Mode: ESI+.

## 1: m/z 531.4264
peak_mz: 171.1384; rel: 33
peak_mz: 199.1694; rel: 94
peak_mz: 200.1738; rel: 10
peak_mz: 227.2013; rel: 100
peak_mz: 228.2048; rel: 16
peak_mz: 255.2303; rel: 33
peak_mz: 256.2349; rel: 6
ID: Peaks explained: 227.2013 C14H27O2+, 199.1694 C12H23O2+, 171.1384 C10H19O2+. Ion formula probably C30H59O7+. Estimated probability 0.59. Observed at 7.7 min.
Candidates for C30H58O7 [M+H]+, with the chance of each: CCCCCCCCCCCC(=O)OCCOCCOCCOCCOC(=O)CCCCCCCCC 0.48; not listed 0.52

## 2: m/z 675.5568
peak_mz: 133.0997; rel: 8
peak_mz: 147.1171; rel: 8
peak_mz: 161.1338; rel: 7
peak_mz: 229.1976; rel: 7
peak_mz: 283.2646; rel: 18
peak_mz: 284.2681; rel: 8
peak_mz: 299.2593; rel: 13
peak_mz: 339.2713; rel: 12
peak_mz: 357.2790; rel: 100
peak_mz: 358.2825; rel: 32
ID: Ion formula probably C42H75O6+. This scan alone may not settle the call. Estimated probability 0.69. Observed at 7.8 min.

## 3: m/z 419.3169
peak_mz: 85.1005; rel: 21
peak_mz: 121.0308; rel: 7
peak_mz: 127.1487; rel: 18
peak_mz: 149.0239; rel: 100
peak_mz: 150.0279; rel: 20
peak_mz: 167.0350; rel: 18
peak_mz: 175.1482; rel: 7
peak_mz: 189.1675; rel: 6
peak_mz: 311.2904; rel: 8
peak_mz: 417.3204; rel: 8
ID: Main product ions: 149.0239 C8H5O3+, 85.1005 C6H13+. Ion formula probably C26H43O4+. Estimated probability 0.84. Observed at 7.8 min.
Candidates for C26H42O4 [M+H]+, with the chance of each: Diisononyl phthalate, CC(C)CCCCCCOC(=O)c1ccccc1C(=O)OCCCCCCC(C)C 0.18; not listed 0.82

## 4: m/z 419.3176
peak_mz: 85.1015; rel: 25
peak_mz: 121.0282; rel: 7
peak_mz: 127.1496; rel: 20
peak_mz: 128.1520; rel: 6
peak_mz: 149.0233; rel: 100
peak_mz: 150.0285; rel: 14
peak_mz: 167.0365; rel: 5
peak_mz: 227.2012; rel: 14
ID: Ion C26H43O4+, likely [M+H]+ of C26H42O4; structure open. Class: Benzene and substituted derivatives. This scan alone may not settle the call. Estimated probability 0.83. Observed at 7.9 min.
Candidates for C26H42O4 [M+H]+, with the chance of each: Diisononyl phthalate, CC(C)CCCCCCOC(=O)c1ccccc1C(=O)OCCCCCCC(C)C 0.29; Octyl decyl phthalate, CCCCCCCCCCOC(=O)c1ccccc1C(=O)OCCCCCCCC 0.05; Dinonyl phthalate, CCCCCCCCCOC(=O)c1ccccc1C(=O)OCCCCCCCCC 0.04; 2-(15-methylheptadecoxycarbonyl)benzoic acid, CCC(C)CCCCCCCCCCCCCCOC(=O)c1ccccc1C(=O)O 0.03; CCCCCCCCCCCCOC(=O)c1ccccc1C(=O)OC(C)C(C)(C)C 0.03; not listed 0.56

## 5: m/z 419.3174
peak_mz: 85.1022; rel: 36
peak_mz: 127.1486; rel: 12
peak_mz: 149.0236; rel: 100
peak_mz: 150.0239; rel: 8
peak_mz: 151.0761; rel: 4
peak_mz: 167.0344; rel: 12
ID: Ion C26H43O4+, likely [M+H]+ of C26H42O4; structure open. Class: Benzene and substituted derivatives. This scan alone may not settle the call. Estimated probability 0.85. Observed at 7.9 min.
Candidates for C26H42O4 [M+H]+, with the chance of each: Diisononyl phthalate, CC(C)CCCCCCOC(=O)c1ccccc1C(=O)OCCCCCCC(C)C 0.30; Octyl decyl phthalate, CCCCCCCCCCOC(=O)c1ccccc1C(=O)OCCCCCCCC 0.06; Dinonyl phthalate, CCCCCCCCCOC(=O)c1ccccc1C(=O)OCCCCCCCCC 0.04; 2-(15-methylheptadecoxycarbonyl)benzoic acid, CCC(C)CCCCCCCCCCCCCCOC(=O)c1ccccc1C(=O)O 0.03; CCCCCCCCCCCCOC(=O)c1ccccc1C(=O)OC(C)C(C)(C)C 0.03; not listed 0.54

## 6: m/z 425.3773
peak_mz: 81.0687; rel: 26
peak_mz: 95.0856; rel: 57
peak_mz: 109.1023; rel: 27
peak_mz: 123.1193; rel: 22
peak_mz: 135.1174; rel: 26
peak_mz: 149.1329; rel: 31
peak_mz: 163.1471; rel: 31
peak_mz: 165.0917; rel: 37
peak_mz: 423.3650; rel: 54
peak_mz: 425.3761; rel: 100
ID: Composition C30H49O+; not identified further. This scan alone may not settle the call. Observed at 8.0 min.

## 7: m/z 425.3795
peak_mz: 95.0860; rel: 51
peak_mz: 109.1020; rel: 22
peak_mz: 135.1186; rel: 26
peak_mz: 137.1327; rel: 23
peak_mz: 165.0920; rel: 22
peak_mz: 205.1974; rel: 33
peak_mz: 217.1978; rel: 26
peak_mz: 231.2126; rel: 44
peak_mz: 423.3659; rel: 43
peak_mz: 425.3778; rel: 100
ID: Composition C30H49O+; not identified further. This scan alone may not settle the call. Observed at 8.0 min.

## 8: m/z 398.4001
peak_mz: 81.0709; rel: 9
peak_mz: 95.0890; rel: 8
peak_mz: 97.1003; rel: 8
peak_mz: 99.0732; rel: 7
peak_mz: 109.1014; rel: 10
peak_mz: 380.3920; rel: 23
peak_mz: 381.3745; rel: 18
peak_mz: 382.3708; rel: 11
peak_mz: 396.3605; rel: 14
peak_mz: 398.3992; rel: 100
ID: Mass differences fit NH3 to 381.3745. Main product ions: 381.3745 C25H49O2+, 109.1014 C8H13+. Ion formula probably C25H52NO2+. Observed at 8.0 min.

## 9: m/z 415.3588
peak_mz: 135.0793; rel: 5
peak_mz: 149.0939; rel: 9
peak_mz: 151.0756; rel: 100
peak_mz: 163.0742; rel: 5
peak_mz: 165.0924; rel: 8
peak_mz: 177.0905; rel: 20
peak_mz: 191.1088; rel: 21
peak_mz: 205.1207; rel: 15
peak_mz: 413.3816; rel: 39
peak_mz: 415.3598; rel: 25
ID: Ion formula probably C28H47O2+. This scan alone may not settle the call. Estimated probability 0.85. Observed at 8.1 min.
Candidates for C28H46O2 [M+H]+, with the chance of each: CC(C)=CCCC(C)CCCC(C)CCCC1(C)CCc2cc(O)c(C)c(C)c2O1 0.10; CC(=CCCC1(C)CCc2cc(O)c(C)c(C)c2O1)CCCC(C)CCCC(C)C 0.10; CC(=CCCC(C)CCCC1(C)CCc2cc(O)c(C)c(C)c2O1)CCCC(C)C 0.08; CC(=CCCC(C)CCCC1(C)CCc2c(C)c(O)cc(C)c2O1)CCCC(C)C 0.07; CC(=CCCC1(C)CCc2c(C)c(O)cc(C)c2O1)CCCC(C)CCCC(C)C 0.07; not listed 0.58

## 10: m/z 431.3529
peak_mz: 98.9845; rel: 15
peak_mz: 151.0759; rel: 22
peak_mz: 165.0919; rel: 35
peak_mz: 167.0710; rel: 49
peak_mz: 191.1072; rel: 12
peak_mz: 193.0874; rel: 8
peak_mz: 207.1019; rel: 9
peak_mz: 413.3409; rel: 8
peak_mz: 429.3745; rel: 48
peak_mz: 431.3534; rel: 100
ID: By mass alone: 167.0710 C9H11O3+, 165.0919 C10H13O2+, 151.0759 C9H11O2+. No confident formula. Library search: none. Observed at 8.3 min.

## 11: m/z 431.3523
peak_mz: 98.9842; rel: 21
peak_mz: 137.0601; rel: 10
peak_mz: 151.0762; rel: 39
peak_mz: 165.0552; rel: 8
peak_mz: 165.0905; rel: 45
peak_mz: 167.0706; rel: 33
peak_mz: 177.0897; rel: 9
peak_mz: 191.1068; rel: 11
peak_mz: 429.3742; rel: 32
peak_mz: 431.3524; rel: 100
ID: By mass alone: 137.0601 C8H9O2+. No confident formula. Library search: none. Observed at 8.3 min.

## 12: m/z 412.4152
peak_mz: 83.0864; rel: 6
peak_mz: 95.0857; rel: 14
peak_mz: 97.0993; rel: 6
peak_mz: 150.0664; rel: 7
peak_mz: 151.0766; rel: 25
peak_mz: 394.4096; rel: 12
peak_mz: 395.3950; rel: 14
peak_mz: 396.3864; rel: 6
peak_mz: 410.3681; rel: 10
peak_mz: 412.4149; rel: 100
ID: Fragment formulas: 95.0857 C7H11+, 83.0864 C6H11+. Ion formula probably C26H54NO2+. Observed at 8.4 min.

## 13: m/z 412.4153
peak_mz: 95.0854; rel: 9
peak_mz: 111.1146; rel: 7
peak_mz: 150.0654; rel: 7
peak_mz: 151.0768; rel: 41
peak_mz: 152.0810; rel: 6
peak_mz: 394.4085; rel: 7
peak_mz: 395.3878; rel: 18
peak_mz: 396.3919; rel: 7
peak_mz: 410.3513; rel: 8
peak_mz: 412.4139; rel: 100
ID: Assigned ions: 395.3878 C26H51O2+, 95.0854 C7H11+. Ion formula probably C26H54NO2+. Observed at 8.4 min.

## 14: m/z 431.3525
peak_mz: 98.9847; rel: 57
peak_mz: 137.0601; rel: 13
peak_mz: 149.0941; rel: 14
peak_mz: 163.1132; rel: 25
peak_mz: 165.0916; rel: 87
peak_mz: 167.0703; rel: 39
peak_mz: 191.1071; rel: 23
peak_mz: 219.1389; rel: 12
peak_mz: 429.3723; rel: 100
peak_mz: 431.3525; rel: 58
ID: By mass alone: 165.0916 C10H13O2+, 137.0601 C8H9O2+. No confident formula. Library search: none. Observed at 8.4 min.

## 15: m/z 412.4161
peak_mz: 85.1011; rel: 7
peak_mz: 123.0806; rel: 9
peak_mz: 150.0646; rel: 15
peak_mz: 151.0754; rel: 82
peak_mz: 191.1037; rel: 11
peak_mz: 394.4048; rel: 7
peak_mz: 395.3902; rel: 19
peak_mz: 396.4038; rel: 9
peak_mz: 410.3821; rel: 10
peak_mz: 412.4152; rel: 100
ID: Mass differences fit NH3 to 395.3902. Ion formula probably C26H54NO2+. This scan alone may not settle the call. Observed at 8.4 min.

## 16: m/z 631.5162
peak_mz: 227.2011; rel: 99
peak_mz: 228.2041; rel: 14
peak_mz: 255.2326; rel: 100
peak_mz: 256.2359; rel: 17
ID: Tentative formulas, best first: C36H71O8+, score 0.26. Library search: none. Observed at 8.5 min.

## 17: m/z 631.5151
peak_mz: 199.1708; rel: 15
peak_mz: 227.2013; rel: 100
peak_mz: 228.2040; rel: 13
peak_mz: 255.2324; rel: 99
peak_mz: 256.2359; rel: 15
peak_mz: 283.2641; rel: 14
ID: Tentative formulas, best first: C36H71O8+, score 0.68. The first would be C36H70O8 as [M+H]+. Assuming C36H71O8+: assigned ions: 255.2324 C16H31O2+, 227.2013 C14H27O2+. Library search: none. Observed at 8.5 min.

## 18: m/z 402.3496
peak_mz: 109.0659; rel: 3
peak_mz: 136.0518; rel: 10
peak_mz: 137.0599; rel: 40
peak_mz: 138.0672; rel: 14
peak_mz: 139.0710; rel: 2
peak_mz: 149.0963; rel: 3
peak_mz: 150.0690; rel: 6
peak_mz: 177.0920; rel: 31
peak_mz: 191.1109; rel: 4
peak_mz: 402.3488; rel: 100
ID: By mass alone: 149.0963 C10H13O+. Tentative formulas, best first: C23H49NO2P+, score 0.12. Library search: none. Observed at 8.5 min.

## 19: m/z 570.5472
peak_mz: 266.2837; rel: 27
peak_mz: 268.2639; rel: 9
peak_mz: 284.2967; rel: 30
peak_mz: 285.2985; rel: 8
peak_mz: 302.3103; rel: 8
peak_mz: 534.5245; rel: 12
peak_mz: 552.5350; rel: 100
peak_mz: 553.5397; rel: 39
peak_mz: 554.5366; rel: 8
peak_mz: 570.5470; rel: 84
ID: Main product ions: 552.5350 C35H70NO3+, 266.2837 C18H36N+. A weak lead: Cer 35:0;O3, C35H71NO4, [M+H]+. Estimated probability 0.51. Observed at 8.6 min.

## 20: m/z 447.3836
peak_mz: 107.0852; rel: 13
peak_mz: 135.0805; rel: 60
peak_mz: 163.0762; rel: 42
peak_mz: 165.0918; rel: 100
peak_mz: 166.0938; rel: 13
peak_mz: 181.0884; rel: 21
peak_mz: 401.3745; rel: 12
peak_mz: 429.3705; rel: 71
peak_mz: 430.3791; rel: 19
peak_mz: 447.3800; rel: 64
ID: By mass alone: 165.0918 C10H13O2+, 135.0805 C9H11O+, 107.0852 C8H11+. No confident formula. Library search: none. Observed at 8.7 min.

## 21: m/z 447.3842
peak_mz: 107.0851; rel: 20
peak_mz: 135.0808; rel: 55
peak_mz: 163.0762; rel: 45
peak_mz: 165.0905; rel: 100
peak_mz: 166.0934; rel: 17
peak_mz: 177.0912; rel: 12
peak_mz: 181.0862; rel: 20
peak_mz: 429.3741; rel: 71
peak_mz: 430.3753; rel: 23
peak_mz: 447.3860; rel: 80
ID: Mass differences fit H2O to 429.3741. Peaks explained: 429.3741 C29H49O2+, 181.0862 C10H13O3+, 165.0905 C10H13O2+, 163.0762 C10H11O2+, 135.0808 C9H11O+, 107.0851 C8H11+. Ion C29H51O3+, likely [M+H]+ of C29H50O3; structure open. Estimated probability 0.84. Observed at 8.7 min.
Candidates for C29H50O3 [M+H]+, with the chance of each: Tocopherylquinone, CC1=C(C)C(=O)C(CCC(C)(O)CCCC(C)CCCC(C)CCCC(C)C)=C(C)C1=O 0.50; CC1=C(C)C(=O)C2(CCC(C)CCCC(C)CCCC(C)CCCC(C)C)OC2(C)C1=O 0.06; CC1=C(C)C2=C(CCC(C)(CCCC(C)CCCC(C)CCCC(C)C)O2)C(C)(O)C1=O 0.06; Cc1c(O)c(C)c2c(c1CO)OC(C)(CCCC(C)CCCC(C)CCCC(C)C)CC2 0.05; CC1=C(C)C(C)(O)C(=O)C2=C1OC(C)(CCCC(C)CCCC(C)CCCC(C)C)CC2 0.04; not listed 0.29

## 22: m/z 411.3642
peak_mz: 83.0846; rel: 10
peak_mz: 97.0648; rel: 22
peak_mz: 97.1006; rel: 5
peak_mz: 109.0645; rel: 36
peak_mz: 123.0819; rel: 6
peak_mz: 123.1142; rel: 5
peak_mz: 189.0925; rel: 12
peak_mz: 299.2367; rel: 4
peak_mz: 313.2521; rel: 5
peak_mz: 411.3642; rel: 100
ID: Ion formula probably C29H47O+. This scan alone may not settle the call. Estimated probability 0.75. Observed at 8.8 min.
Candidates for C29H46O [M+H]+, with the chance of each: Stigmasta-4,22-dien-3-one, CCC(C=CC(C)C1CCC2C3CCC4=CC(=O)CCC4(C)C3CCC12C)C(C)C 0.09; C=C(C)C(C)(C)CCC(C)C1CCC2C3CCC4=CC(=O)CCC4(C)C3CCC12C 0.05; CCC(=CCC(C)C)C(C)C1CCC2C3CCC4=CC(=O)CCC4(C)C3CCC12C 0.05; C=C(CCC(C)C1CCC2C3CCC4=CC(=O)CCC4(C)C3CCC12C)C(C)(C)C 0.04; not listed 0.77

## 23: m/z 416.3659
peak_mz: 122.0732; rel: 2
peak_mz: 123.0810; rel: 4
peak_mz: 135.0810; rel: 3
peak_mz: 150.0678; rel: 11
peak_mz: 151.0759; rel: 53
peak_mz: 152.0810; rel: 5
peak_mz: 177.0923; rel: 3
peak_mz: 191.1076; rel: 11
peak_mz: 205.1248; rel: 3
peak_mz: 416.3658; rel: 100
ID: By mass alone: 151.0759 C9H11O2+, 135.0810 C9H11O+, 123.0810 C8H11O+. No confident formula. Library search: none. Observed at 8.8 min.

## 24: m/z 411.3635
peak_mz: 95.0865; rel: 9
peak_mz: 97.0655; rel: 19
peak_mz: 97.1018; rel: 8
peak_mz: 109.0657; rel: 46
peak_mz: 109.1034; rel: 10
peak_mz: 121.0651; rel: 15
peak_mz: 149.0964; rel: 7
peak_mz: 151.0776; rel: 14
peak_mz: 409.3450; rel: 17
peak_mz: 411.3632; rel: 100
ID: Ion formula probably C29H47O+. This scan alone may not settle the call. Estimated probability 0.88. Observed at 8.8 min.
Candidates for C29H46O [M+H]+, with the chance of each: Stigmasta-4,22-dien-3-one, CCC(C=CC(C)C1CCC2C3CCC4=CC(=O)CCC4(C)C3CCC12C)C(C)C 0.11; C=C(C)C(C)(C)CCC(C)C1CCC2C3CCC4=CC(=O)CCC4(C)C3CCC12C 0.09; C=C(CCC(C)C1CCC2C3CCC4=CC(=O)CCC4(C)C3CCC12C)C(C)(C)C 0.08; CCC(=CCC(C)C)C(C)C1CCC2C3CCC4=CC(=O)CCC4(C)C3CCC12C 0.05; Stigmasta-4,25-dien-3-one, C=C(C)C(CC)CCC(C)C1CCC2C3CCC4=CC(=O)CCC4(C)C3CCC12C 0.04; not listed 0.63

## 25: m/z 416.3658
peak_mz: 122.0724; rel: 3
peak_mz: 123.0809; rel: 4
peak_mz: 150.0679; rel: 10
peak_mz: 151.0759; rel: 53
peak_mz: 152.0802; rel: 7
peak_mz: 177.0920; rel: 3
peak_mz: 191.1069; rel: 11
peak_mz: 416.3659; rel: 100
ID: By mass alone: 151.0759 C9H11O2+, 123.0809 C8H11O+. No confident formula. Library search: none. Observed at 8.8 min.

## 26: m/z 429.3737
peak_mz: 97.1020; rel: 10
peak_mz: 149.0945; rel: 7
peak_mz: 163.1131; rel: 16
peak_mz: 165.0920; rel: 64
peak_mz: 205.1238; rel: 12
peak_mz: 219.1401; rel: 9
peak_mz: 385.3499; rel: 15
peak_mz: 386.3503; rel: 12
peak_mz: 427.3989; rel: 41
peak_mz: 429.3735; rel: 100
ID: Composition C29H49O2+; not identified further. This scan alone may not settle the call. Observed at 8.8 min.

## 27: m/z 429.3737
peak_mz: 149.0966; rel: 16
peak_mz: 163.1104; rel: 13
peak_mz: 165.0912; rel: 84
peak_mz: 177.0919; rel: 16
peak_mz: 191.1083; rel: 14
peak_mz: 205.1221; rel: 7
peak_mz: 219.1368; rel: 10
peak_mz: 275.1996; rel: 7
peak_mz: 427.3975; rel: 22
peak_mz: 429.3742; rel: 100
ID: Ion formula probably C29H49O2+. This scan alone may not settle the call. Estimated probability 0.90. Observed at 8.9 min.

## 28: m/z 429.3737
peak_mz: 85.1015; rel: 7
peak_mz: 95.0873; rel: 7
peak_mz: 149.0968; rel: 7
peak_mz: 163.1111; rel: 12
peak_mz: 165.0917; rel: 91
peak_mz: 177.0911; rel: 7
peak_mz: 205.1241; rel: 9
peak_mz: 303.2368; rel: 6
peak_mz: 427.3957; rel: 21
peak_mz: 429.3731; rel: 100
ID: Ion formula probably C29H49O2+. This scan alone may not settle the call. Estimated probability 0.90. Observed at 8.9 min.

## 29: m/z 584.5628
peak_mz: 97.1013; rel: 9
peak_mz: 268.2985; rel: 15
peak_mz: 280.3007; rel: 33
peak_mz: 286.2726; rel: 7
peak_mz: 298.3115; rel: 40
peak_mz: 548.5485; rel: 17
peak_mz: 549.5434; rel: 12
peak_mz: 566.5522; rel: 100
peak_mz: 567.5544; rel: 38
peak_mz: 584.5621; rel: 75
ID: Mass differences fit H2O to 566.5522. A weak lead: Cer 36:0;O3, C36H73NO4, [M+H]+. This scan alone may not settle the call. Estimated probability 0.53. Observed at 8.9 min.

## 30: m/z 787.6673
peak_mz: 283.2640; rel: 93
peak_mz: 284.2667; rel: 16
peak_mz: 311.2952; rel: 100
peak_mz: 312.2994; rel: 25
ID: Peaks explained: 311.2952 C20H39O2+, 283.2640 C18H35O2+. [M+H]+ of C46H90O9; a weak lead is CCCCCCCCCCCCCCCCCC(=O)OCCOCCOCCOCCOCCOCCOC(=O)CCCCCCCCCCCCCCC or something close to it. Estimated probability 0.57. Observed at 8.9 min.
Candidates for C46H90O9 [M+H]+, with the chance of each: CCCCCCCCCCCCCCCCCC(=O)OCCOCCOCCOCCOCCOCCOC(=O)CCCCCCCCCCCCCCC 0.57; not listed 0.43

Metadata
Species: Homo sapiens
MS platform: maXis
Extract: 90% ethanol-water
Material: feces (swab extract)
Data set: AMG Veg 500 09222016
